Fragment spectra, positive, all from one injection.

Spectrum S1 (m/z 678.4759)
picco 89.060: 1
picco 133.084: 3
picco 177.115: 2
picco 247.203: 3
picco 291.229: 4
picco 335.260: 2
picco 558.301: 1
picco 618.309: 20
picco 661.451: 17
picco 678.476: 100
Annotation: Composition C35H68NO11+; not identified further. This scan alone may not settle the call. Observed at 80 s.

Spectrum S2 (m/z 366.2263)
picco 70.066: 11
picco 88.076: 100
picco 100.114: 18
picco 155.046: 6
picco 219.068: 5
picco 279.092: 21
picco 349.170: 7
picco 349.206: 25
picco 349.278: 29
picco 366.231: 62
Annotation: C20H32NO5+; most likely C20H31NO5 as [M+H]+. No structure assigned. Likely class: Benzene and substituted derivatives. This scan alone may not settle the call. Observed at 74 s.
Fragment ions: 366.231: precursor; 88.076: C4H10NO+; 70.066: C4H8N+

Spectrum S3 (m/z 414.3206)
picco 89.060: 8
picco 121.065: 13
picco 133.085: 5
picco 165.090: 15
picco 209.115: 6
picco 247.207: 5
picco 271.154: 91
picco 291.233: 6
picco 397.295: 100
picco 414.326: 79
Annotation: Precursor loses NH3 to 397.295. Ranked ion formulas (unconfirmed): C23H44NO5+ (54% of fragment height). Under C23H44NO5+: assigned ions: 397.295 C23H41O5+, 271.154 C14H23O5+, 165.090 C10H13O2+, 121.065 C8H9O+. Observed at 97 s.

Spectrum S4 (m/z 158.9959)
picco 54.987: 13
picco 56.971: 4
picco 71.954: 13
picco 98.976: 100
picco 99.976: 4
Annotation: Likely inorganic or metal-containing ion. Observed at 76 s.

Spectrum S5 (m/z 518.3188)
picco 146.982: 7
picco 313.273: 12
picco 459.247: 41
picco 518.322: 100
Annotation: A weak lead: LPC 16:0, C24H50NO7P, [M+Na]+. Observed at 93 s.
Fragment ions: 518.322: precursor; 459.247: C21H41NaO7P+ loss of C3H9N; 313.273: C19H37O3+; 146.982: C2H5NaO4P+

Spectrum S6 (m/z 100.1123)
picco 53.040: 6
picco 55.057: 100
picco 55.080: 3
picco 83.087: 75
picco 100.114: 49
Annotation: Composition C6H14N+; not identified further. Observed at 76 s.

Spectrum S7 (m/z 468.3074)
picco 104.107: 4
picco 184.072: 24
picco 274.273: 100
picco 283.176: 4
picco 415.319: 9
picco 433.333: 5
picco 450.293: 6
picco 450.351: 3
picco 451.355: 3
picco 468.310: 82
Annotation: Composition C22H47NO7P+; not identified further. This scan alone may not settle the call. Observed at 72 s.

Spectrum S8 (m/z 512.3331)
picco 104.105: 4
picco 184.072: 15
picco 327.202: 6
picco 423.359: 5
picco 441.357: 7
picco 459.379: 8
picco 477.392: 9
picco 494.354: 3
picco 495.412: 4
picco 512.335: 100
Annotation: Tentative composition C24H51NO8P+. Observed at 75 s.

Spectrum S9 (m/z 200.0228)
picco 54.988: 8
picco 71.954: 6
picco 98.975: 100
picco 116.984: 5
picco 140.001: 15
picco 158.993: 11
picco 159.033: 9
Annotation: Reads as calcium adduct ion (CaC6H10NO4+). Observed at 76 s.

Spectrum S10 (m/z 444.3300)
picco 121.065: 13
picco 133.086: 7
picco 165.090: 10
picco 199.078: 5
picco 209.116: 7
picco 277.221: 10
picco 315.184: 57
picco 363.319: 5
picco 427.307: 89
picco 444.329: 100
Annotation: Precursor loses NH3 to 427.307. Low-mass fragments fit 121.065 C8H9O+. Observed at 74 s.

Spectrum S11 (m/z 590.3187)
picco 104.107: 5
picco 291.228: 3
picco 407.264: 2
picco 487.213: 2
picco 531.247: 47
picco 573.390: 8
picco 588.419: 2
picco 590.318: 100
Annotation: Precursor loses C3H9N to 531.247. Low-mass fragments fit 104.107 C5H14NO+. Observed at 80 s.

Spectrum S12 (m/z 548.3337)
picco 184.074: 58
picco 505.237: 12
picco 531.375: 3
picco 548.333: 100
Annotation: C27H51NO8P+; most likely C27H50NO8P as [M+H]+. No structure assigned. Observed at 82 s.
Fragment ions: 548.333: precursor; 184.074: C5H15NO4P+

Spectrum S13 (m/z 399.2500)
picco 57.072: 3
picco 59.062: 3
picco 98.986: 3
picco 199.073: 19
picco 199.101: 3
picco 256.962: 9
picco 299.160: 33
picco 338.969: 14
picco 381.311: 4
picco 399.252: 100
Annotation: Composition C18H40O7P+; not identified further. This scan alone may not settle the call. Observed at 77 s.

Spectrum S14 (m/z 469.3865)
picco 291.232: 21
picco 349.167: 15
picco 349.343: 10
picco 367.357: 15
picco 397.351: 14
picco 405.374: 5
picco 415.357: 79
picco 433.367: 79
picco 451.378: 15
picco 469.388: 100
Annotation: Precursor loses H2O to 451.378, 2 H2O to 433.367, 3 H2O to 415.357. Ranked ion formulas (unconfirmed): C28H53O5+ (48% of fragment height). Under C28H53O5+: fragments: 451.378 C28H51O4+, 433.367 C28H49O3+, 415.357 C28H47O2+, 405.374 C27H49O2+, 367.357 C24H47O2+. Observed at 92 s.

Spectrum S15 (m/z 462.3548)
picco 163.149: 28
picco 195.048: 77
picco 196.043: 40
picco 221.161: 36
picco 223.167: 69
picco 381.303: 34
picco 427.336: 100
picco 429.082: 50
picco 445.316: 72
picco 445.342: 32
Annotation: Low-mass fragments fit 163.149 C12H19+. Observed at 72 s.

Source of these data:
Organism: Homo sapiens
Material: blood plasma
Treatment: electroconvulsive therapy
Method: QTOF positive mode
Clinical group: treatment-resistant depression
Time: about 3 weeks, before tenth ECT
Study: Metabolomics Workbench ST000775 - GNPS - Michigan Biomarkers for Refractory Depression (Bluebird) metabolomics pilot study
Tags: Metabolomics Workbench, ST000775, MS analysis
